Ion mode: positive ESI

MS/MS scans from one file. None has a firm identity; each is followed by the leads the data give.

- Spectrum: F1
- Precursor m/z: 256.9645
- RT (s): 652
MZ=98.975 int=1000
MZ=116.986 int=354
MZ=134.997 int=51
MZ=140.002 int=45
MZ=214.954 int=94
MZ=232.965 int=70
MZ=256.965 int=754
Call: Reads as inorganic or metal-containing ion. Confidence 0.80.

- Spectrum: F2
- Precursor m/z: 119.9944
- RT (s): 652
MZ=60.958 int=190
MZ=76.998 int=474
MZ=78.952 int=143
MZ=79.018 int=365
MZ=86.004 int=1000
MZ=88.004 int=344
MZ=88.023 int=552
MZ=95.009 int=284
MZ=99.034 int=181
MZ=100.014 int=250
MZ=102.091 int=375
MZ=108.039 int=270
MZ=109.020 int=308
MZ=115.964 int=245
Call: Unassigned.

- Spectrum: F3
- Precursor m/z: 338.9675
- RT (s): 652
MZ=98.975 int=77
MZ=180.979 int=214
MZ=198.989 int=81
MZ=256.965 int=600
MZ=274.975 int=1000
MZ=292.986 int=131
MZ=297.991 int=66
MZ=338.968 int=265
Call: Reads as inorganic or metal-containing ion. Confidence 0.80.

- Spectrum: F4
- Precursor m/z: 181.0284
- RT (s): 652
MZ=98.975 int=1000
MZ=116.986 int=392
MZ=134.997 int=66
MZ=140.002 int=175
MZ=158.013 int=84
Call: Likely calcium adduct ion: CaC6H9N2O2+. Confidence 0.89.

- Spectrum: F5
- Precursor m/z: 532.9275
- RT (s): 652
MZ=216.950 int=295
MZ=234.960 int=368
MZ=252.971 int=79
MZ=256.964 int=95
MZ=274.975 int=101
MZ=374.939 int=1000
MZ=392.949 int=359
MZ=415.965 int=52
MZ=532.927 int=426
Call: Reads as inorganic or metal-containing ion. Confidence 0.80.

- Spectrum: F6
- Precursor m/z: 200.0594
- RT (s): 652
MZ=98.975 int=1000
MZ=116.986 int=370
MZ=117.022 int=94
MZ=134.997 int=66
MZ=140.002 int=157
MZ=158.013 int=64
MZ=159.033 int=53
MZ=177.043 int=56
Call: Likely calcium adduct ion: CaC7H14NO3+. Confidence 0.80.

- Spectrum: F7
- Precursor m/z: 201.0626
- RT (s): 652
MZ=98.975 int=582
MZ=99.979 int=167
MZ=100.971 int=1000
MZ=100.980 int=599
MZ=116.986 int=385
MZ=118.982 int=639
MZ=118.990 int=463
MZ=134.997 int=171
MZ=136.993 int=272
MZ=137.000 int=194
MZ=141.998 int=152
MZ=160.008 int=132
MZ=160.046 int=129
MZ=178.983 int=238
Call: No annotation.

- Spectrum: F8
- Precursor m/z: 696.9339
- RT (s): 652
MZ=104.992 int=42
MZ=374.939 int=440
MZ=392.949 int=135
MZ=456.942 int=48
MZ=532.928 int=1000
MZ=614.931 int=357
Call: Reads as inorganic or metal-containing ion. Confidence 0.65.

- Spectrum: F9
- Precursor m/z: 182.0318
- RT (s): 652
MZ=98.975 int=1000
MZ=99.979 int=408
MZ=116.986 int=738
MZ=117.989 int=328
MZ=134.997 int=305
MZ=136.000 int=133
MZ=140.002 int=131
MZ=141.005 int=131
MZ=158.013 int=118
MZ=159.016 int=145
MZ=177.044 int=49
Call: Reads as inorganic or metal-containing ion. Confidence 0.80.

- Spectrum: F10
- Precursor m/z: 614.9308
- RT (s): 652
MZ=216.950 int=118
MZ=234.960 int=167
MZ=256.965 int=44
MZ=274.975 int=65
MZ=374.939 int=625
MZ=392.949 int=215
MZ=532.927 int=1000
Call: Reads as inorganic or metal-containing ion. Confidence 0.65.

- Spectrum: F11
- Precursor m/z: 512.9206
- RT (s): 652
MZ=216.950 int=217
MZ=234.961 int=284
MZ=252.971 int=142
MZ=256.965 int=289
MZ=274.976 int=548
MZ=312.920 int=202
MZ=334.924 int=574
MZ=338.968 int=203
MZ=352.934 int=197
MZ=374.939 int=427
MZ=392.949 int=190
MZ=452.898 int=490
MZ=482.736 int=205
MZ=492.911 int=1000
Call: Reads as inorganic or metal-containing ion. Confidence 0.65.

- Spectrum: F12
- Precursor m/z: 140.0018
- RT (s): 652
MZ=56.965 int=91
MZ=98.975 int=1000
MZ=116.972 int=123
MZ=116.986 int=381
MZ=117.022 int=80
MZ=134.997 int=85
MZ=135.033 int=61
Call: Reads as inorganic or metal-containing ion. Confidence 0.80.

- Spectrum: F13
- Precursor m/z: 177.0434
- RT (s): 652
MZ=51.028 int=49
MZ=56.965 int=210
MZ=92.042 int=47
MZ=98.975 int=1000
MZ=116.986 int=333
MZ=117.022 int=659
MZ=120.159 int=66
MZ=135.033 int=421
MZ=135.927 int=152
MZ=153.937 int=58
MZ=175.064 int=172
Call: Losses from the precursor: C2H2O to 135.033, C2H4O2 to 117.022.

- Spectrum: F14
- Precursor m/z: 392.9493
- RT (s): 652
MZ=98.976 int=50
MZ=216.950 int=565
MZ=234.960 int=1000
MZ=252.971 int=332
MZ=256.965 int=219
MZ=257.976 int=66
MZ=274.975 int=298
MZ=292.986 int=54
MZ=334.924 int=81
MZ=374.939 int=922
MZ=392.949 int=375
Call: Reads as inorganic or metal-containing ion. Confidence 0.80.

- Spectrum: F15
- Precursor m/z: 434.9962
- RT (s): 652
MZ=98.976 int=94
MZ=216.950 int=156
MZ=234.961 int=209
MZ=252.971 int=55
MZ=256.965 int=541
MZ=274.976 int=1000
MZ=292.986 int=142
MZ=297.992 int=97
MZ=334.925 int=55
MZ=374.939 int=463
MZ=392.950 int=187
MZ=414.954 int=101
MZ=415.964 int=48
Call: Reads as inorganic or metal-containing ion. Confidence 0.65.
